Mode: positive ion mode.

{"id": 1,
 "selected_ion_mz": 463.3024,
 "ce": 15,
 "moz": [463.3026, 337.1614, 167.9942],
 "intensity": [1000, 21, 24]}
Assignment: The ion is C25H44NaO6+. A better scan would help confirm this. RT 9.4 min.

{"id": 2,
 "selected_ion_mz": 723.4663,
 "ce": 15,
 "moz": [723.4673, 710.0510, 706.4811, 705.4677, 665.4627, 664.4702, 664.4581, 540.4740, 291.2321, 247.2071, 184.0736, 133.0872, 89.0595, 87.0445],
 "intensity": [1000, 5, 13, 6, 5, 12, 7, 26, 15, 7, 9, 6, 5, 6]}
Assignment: Unassigned. The spectrum may be mixed. RT 9.2 min.

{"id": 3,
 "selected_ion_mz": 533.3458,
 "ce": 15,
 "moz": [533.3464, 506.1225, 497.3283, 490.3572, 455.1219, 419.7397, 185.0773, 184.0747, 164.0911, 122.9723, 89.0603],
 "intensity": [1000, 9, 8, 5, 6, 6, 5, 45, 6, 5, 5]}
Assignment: Precursor loses 2 H2O to 497.3283. RT 9.2 min.

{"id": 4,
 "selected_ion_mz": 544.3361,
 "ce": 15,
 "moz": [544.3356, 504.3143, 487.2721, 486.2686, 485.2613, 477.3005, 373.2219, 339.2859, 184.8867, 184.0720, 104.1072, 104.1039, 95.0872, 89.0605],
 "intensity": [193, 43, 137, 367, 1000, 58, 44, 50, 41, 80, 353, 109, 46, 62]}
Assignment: Ion C26H52NNaO7P+, likely [M+Na]+ of C26H52NO7P; structure open. Confidence 0.74. RT 9.1 min.
Annotated peaks: 104.1072 = C5H14NO+; 339.2859 = C19H40NaO3+; 477.3005 = C24H46O7P+ (C2H6NNa lost); 485.2613 = C23H43NaO7P+ (C3H9N lost); 544.3356 = C26H52NNaO7P+ precursor

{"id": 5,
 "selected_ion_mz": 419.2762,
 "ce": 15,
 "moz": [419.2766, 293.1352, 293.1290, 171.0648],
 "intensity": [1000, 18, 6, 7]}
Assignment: Ion formula probably C23H40NaO5+. Confidence 0.52. RT 9.4 min.
Annotated peaks: 171.0648 = C8H11O4+; 293.1352 = C14H22NaO5+; 419.2766 = C23H40NaO5+ precursor

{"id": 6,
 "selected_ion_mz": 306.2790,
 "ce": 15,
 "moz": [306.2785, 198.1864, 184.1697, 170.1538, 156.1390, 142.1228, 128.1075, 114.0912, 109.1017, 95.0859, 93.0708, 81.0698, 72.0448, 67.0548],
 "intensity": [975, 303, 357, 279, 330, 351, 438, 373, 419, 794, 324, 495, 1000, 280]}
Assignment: Tentatively the lipid FA 18:3 amide of dimethylamine (C20H35NO, [M+H]+). Confidence 0.57. RT 9.7 min.
Annotated peaks: 67.0548 = C5H7+; 72.0448 = C3H6NO+; 81.0698 = C6H9+; 93.0708 = C7H9+; 95.0859 = C7H11+; 109.1017 = C8H13+; 114.0912 = C6H12NO+; 128.1075 = C7H14NO+; 142.1228 = C8H16NO+; 156.1390 = C9H18NO+; 170.1538 = C10H20NO+; 184.1697 = C11H22NO+; 198.1864 = C12H24NO+; 306.2785 = C20H36NO+ precursor

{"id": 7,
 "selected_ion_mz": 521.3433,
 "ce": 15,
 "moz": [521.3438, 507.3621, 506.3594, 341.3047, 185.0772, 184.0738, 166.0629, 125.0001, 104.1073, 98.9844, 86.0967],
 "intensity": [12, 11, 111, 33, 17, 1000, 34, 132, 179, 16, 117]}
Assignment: Unassigned. RT 9.5 min.

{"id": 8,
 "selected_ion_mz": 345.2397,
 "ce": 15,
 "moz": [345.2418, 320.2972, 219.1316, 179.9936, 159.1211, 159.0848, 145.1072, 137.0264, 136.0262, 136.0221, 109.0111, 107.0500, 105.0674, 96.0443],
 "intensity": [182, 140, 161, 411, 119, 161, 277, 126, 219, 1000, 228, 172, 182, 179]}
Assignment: No annotation. RT 9.5 min.

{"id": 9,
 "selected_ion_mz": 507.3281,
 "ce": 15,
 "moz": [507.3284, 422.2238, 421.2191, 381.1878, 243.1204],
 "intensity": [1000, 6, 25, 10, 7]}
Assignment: Ion formula probably C27H48NaO7+. Confidence 0.64. RT 9.3 min.
Annotated peaks: 243.1204 = C10H20NaO5+; 381.1878 = C18H30NaO7+; 421.2191 = C21H34NaO7+ (C6H14 lost); 507.3284 = C27H48NaO7+ precursor

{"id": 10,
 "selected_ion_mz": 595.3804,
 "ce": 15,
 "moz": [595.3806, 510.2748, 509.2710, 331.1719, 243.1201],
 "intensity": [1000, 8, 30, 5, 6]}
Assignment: Ion formula probably C31H56NaO9+. Confidence 0.52. RT 9.3 min.
Ranked candidates for C31H56O9 [M+Na]+: CCCCCCC(C)(C)c1ccc(OCCOCCOCCOCCOCCOCCOCCOCCO)cc1 (0.06); COCCOCCOCCOCCOCCOCCOCCOCCOc1ccc(C(C)(C)CC(C)(C)C)cc1 (in silico) (0.04); something else (0.90)
Annotated peaks: 243.1201 = C10H20NaO5+; 331.1719 = C14H28NaO7+; 509.2710 = C25H42NaO9+ (C6H14 lost); 595.3806 = C31H56NaO9+ precursor

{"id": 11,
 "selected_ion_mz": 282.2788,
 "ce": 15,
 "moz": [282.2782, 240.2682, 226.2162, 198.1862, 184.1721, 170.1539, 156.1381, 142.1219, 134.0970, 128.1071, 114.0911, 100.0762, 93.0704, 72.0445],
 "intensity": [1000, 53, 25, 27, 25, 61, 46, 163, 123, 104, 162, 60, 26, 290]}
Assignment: Ion formula probably C18H36NO+. A better scan would help confirm this. Confidence 0.83. RT 10.0 min.
Annotated peaks: 72.0445 = C3H6NO+; 93.0704 = C7H9+; 100.0762 = C5H10NO+; 114.0911 = C6H12NO+; 128.1071 = C7H14NO+; 142.1219 = C8H16NO+; 156.1381 = C9H18NO+; 170.1539 = C10H20NO+; 198.1862 = C12H24NO+ (C6H12 lost); 226.2162 = C14H28NO+ (C4H8 lost); 240.2682 = C16H34N+ (C2H2O lost); 282.2782 = C18H36NO+ precursor

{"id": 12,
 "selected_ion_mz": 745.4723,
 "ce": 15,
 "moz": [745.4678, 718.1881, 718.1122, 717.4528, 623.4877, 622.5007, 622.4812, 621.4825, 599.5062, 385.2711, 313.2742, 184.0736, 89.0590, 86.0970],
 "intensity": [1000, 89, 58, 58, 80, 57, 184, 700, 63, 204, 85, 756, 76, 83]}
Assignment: Unassigned. The spectrum may be mixed. RT 9.7 min.

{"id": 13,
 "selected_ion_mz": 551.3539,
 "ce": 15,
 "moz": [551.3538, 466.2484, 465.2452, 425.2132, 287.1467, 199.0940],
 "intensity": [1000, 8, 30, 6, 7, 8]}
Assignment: Ion formula probably C29H52NaO8+. Confidence 0.55. RT 9.3 min.
Ranked candidates for C29H52O8 [M+Na]+: CCCCCCC(C)(C)c1ccc(OCCOCCOCCOCCOCCOCCOCCO)cc1 (0.30); something else (0.70)
Annotated peaks: 199.0940 = C8H16NaO4+; 287.1467 = C12H24NaO6+; 425.2132 = C20H34NaO8+; 465.2452 = C23H38NaO8+ (C6H14 lost); 551.3538 = C29H52NaO8+ precursor

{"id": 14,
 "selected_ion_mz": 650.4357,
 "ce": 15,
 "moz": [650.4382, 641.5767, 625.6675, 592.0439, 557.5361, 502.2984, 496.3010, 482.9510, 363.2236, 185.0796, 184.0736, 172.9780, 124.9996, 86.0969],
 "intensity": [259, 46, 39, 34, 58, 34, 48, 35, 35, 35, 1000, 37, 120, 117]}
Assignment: Ion C33H65NO9P+, likely [M+H]+ of C33H64NO9P; structure open. Confidence 0.83. The spectrum may be mixed. RT 9.7 min.
Annotated peaks: 86.0969 = C5H12N+; 124.9996 = C2H6O4P+; 184.0736 = C5H15NO4P+; 496.3010 = C23H47NO8P+; 650.4382 = C33H65NO9P+ precursor

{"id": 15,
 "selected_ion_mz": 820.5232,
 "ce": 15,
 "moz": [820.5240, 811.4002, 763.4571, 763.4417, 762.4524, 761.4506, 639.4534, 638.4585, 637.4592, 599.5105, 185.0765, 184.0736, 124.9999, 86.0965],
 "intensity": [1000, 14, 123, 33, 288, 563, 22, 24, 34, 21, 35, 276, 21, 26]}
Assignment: Ion formula probably C42H81KNNaO8P+. Another ion of the same compound would help confirm this. Confidence 0.52. RT 9.7 min.
Annotated peaks: 86.0965 = C5H12N+; 761.4506 = C39H72KNaO8P+ (C3H9N lost); 820.5240 = C42H81KNNaO8P+ precursor

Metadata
MS platform: Waters SYNAPT G2-S
